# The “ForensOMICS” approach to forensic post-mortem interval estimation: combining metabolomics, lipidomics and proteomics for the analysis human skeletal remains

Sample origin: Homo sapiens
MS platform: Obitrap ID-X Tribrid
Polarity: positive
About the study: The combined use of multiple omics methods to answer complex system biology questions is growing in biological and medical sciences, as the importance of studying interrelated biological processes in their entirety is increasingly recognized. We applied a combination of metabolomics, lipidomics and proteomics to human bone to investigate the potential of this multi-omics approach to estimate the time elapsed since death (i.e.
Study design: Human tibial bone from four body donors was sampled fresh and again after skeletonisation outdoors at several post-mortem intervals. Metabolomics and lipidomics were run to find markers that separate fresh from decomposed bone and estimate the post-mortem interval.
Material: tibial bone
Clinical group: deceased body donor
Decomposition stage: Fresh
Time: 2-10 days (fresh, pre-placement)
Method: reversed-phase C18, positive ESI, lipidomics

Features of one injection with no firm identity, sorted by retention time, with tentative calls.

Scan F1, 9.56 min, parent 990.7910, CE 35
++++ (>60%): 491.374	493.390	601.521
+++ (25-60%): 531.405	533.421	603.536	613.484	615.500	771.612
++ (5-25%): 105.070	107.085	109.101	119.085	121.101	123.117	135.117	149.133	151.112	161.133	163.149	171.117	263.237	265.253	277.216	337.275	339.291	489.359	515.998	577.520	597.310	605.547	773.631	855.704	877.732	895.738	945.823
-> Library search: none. No formula scored well. Small ions: 171.117 C13H15+, 163.149 C12H19+, 161.133 C12H17+, 151.112 C10H15O+, 149.133 C11H17+, 135.117 C10H15+, 123.117 C9H15+, 121.101 C9H13+, 119.085 C9H11+, 109.101 C8H13+, 107.085 C8H11+, 105.070 C8H9+.

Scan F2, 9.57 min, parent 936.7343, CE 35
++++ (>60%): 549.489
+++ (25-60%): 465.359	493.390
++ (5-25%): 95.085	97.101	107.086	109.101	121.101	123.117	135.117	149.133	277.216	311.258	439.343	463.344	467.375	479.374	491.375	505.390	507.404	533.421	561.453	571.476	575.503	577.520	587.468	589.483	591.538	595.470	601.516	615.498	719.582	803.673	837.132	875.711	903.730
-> Ion formula probably C57H100NaO8+. The spectrum may be mixed.

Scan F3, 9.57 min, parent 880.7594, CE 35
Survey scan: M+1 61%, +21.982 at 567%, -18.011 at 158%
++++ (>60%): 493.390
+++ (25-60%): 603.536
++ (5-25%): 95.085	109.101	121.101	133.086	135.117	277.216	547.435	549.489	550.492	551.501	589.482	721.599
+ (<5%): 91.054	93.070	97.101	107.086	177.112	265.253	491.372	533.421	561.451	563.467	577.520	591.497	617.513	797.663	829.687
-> Ion formula probably C53H102NO8+. This spectrum alone may not be enough to confirm it. Confidence 0.64.
Peak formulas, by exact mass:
  93.070 = C7H9+
  95.085 = C7H11+
  97.101 = C7H13+
  109.101 = C8H13+
  121.101 = C9H13+
  135.117 = C10H15+
  265.253 = C18H33O+
  277.216 = C18H29O2+
  493.390 = C30H53O5+
  549.489 = C35H65O4+
  563.467 = C35H63O5+
  603.536 = C39H71O4+
  721.599 = C44H81O7+ (C9H21NO lost)

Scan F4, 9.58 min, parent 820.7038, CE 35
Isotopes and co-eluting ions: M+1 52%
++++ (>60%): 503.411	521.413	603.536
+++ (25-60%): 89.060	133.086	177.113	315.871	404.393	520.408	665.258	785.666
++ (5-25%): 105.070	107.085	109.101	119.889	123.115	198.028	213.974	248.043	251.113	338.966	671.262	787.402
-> Ion formula probably C50H94NO7+.
Peak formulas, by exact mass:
  105.070 = C8H9+
  107.085 = C8H11+
  109.101 = C8H13+
  251.113 = C10H19O7+
  503.411 = C32H55O4+
  603.536 = C39H71O4+
  785.666 = C50H89O6+ (H2O + NH3 lost)

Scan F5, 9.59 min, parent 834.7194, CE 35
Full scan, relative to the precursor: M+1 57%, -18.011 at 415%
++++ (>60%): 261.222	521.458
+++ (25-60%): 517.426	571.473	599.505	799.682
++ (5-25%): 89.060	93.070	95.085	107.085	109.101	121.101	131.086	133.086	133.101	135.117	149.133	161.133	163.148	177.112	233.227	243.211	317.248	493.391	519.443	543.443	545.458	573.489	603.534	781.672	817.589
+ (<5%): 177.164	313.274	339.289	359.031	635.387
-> Ion formula probably C51H96NO7+.
Peak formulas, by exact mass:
  93.070 = C7H9+
  95.085 = C7H11+
  107.085 = C8H11+
  109.101 = C8H13+
  121.101 = C9H13+
  131.086 = C10H11+
  135.117 = C10H15+
  149.133 = C11H17+
  161.133 = C12H17+
  163.148 = C12H19+
  177.164 = C13H21+
  233.227 = C17H29+
  243.211 = C18H27+
  261.222 = C18H29O+
  313.274 = C19H37O3+
  317.248 = C21H33O2+
  339.289 = C21H39O3+
  493.391 = C30H53O5+
  517.426 = C33H57O4+
  519.443 = C33H59O4+
  521.458 = C33H61O4+
  545.458 = C35H61O4+
  573.489 = C37H65O4+
  603.534 = C39H71O4+
  781.672 = C51H89O5+ (2 H2O + NH3 lost)
  799.682 = C51H91O6+ (H2O + NH3 lost)

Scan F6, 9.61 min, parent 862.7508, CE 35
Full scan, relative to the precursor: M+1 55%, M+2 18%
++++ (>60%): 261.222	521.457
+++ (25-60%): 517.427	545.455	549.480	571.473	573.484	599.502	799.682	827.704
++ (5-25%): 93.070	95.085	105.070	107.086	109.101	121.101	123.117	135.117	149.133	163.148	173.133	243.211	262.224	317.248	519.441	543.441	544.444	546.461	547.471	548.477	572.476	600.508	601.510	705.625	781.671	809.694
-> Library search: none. No formula scored well. Small ions: 173.133 C13H17+, 163.148 C12H19+, 149.133 C11H17+, 135.117 C10H15+, 123.117 C9H15+, 121.101 C9H13+, 109.101 C8H13+, 107.086 C8H11+, 105.070 C8H9+, 95.085 C7H11+, 93.070 C7H9+.

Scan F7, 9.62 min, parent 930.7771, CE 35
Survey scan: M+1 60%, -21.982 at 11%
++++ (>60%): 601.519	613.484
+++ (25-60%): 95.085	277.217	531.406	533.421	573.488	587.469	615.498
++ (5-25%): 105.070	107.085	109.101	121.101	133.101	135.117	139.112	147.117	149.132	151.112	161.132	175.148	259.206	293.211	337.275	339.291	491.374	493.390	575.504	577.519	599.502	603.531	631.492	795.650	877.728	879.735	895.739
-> Ion formula probably C57H104NO8+.
Peak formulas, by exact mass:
  95.085 = C7H11+
  105.070 = C8H9+
  107.085 = C8H11+
  109.101 = C8H13+
  121.101 = C9H13+
  135.117 = C10H15+
  139.112 = C9H15O+
  147.117 = C11H15+
  149.132 = C11H17+
  151.112 = C10H15O+
  161.132 = C12H17+
  175.148 = C13H19+
  259.206 = C18H27O+
  277.217 = C18H29O2+
  293.211 = C18H29O3+
  337.275 = C21H37O3+
  339.291 = C21H39O3+
  491.374 = C30H51O5+
  493.390 = C30H53O5+
  531.406 = C33H55O5+
  533.421 = C33H57O5+
  573.488 = C37H65O4+
  575.504 = C37H67O4+
  577.519 = C37H69O4+
  587.469 = C37H63O5+
  599.502 = C39H67O4+
  601.519 = C39H69O4+
  613.484 = C39H65O5+
  615.498 = C39H67O5+
  631.492 = C39H67O6+
  877.728 = C57H97O6+ (2 H2O + NH3 lost)
  895.739 = C57H99O7+ (H2O + NH3 lost)

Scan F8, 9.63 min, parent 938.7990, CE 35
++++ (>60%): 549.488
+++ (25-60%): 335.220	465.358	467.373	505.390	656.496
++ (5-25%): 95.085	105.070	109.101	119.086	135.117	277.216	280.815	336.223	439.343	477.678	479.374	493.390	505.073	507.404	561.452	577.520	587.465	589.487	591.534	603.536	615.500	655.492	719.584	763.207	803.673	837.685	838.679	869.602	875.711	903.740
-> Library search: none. No formula scored well. Small ions: 135.117 C10H15+, 119.086 C9H11+, 109.101 C8H13+, 105.070 C8H9+, 95.085 C7H11+. The spectrum may be mixed.

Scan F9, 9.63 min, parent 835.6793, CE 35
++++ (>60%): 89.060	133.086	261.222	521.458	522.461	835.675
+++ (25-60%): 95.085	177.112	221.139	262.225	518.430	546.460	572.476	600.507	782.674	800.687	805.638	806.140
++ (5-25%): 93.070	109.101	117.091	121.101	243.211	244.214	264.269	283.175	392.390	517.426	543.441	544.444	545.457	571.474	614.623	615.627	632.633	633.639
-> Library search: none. No formula scored well. Small ions: 121.101 C9H13+, 117.091 C6H13O2+, 109.101 C8H13+, 95.085 C7H11+, 93.070 C7H9+, 89.060 C4H9O2+. Possible markers: 89.060 (polyethylene glycol unit). The spectrum may be mixed.

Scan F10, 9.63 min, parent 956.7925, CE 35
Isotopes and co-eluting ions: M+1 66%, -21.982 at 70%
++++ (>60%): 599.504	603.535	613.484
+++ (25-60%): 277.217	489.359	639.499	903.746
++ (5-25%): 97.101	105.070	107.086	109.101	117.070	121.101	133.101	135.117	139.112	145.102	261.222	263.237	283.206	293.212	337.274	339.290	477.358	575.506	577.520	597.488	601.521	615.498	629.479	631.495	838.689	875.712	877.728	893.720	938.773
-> C59H106NO8+; most likely C59H102O8 as [M+NH4]+. No structure assigned. Confidence 0.90.
Peak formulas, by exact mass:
  97.101 = C7H13+
  105.070 = C8H9+
  107.086 = C8H11+
  109.101 = C8H13+
  117.070 = C9H9+
  121.101 = C9H13+
  135.117 = C10H15+
  139.112 = C9H15O+
  145.102 = C11H13+
  261.222 = C18H29O+
  263.237 = C18H31O+
  277.217 = C18H29O2+
  283.206 = C20H27O+
  293.212 = C18H29O3+
  337.274 = C21H37O3+
  339.290 = C21H39O3+
  477.358 = C29H49O5+
  489.359 = C30H49O5+
  575.506 = C40H65NO+•
  577.520 = C37H69O4+
  597.488 = C39H65O4+
  599.504 = C39H67O4+
  601.521 = C39H69O4+
  603.535 = C39H71O4+
  613.484 = C39H65O5+
  615.498 = C39H67O5+
  629.479 = C39H65O6+
  631.495 = C39H67O6+
  639.499 = C41H67O5+
  838.689 = C53H92NO6+ (C6H14O2 lost)
  875.712 = C57H95O6+ (C2H11NO2 lost)
  877.728 = C57H97O6+ (C2H9NO2 lost)
  893.720 = C57H97O7+ (C2H9NO lost)
  903.746 = C59H99O6+ (2 H2O + NH3 lost)

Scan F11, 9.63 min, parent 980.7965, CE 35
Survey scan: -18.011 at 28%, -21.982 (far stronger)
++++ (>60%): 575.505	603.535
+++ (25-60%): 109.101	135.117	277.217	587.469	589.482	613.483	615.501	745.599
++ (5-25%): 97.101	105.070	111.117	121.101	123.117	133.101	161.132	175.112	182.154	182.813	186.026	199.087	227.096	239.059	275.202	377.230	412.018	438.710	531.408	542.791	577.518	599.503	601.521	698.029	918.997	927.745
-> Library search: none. No formula scored well. Small ions: 135.117 C10H15+, 123.117 C9H15+, 121.101 C9H13+, 111.117 C8H15+, 109.101 C8H13+, 105.070 C8H9+, 97.101 C7H13+.

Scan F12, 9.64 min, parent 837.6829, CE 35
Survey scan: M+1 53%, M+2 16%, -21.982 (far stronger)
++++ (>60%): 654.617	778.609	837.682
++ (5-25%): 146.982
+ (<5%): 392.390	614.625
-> Likely the lipid SM 42:1;O2 (C47H95N2O6P, [M+Na]+). Confidence 0.83.
Peak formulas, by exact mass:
  146.982 = C2H5NaO4P+
  778.609 = C44H86NNaO6P+ (C3H9N lost)
  837.682 = precursor

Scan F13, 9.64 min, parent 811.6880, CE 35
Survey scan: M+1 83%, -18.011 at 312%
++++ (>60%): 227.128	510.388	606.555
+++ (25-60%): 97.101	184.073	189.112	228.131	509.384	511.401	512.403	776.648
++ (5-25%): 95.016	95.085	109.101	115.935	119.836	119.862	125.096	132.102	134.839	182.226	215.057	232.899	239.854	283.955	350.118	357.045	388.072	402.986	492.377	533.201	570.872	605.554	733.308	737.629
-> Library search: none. No formula scored well. Neutral losses: H2O + NH3 to 776.648. Small ions: 132.102 C6H14NO2+, 125.096 C8H13O+, 109.101 C8H13+, 97.101 C7H13+, 95.085 C7H11+.

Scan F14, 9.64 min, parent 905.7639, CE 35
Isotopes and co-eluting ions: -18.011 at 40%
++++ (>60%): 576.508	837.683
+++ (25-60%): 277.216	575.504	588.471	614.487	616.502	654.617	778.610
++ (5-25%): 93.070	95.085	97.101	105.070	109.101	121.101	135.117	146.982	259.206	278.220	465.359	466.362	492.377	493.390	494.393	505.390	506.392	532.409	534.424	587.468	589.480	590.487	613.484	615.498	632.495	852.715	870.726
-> Ion formula probably C55H102NO8+. What was isolated is the M+1 isotope of that ion.

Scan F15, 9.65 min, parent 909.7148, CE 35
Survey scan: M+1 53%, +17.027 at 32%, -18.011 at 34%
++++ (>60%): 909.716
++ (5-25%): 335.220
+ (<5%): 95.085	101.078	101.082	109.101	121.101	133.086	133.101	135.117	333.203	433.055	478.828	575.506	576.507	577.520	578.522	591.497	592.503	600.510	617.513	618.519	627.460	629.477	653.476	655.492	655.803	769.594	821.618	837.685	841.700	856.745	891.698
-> Ion formula probably C55H98NaO8+.
Peak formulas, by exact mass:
  95.085 = C7H11+
  109.101 = C8H13+
  121.101 = C9H13+
  135.117 = C10H15+
  333.203 = C18H30NaO4+
  335.220 = C18H32NaO4+
  575.506 = C37H67O4+
  577.520 = C37H69O4+
  653.476 = C39H66NaO6+
  769.594 = C46H82NaO7+ (C9H16O lost)
  909.716 = precursor

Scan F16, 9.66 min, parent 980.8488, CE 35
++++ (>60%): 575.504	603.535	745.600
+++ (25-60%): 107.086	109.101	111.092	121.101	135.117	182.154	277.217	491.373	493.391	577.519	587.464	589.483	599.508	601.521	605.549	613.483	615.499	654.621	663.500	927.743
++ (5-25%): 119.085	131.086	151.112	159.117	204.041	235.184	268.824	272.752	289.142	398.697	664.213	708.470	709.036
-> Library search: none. No formula scored well. Small ions: 159.117 C12H15+, 151.112 C10H15O+, 135.117 C10H15+, 131.086 C10H11+, 121.101 C9H13+, 119.085 C9H11+, 111.092 C6H11N2+, 109.101 C8H13+, 107.086 C8H11+. The spectrum may be mixed.
